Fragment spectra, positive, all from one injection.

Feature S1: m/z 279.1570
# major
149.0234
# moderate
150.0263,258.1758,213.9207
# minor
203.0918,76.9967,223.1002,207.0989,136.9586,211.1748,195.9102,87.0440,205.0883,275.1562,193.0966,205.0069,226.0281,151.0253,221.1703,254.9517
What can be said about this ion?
Best ion formula, uncertain: C14H24NaO4+. Retention 2.4 min.

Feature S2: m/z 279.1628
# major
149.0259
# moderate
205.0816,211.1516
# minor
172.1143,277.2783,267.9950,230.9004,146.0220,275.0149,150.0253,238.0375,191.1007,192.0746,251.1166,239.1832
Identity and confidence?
Formula candidates: C14H23N4S+ 0.09. Retention 3.0 min.

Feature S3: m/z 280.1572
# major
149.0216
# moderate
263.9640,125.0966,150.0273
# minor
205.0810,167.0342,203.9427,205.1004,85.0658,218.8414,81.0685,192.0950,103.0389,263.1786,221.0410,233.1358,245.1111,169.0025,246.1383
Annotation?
Small ions: 103.0389 C4H7O3+. Retention 1.3 min.

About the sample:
MS platform: maXis
Study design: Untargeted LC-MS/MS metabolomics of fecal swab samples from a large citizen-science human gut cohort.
Run details: run type: blank
Project: AmericanGut3K dataset
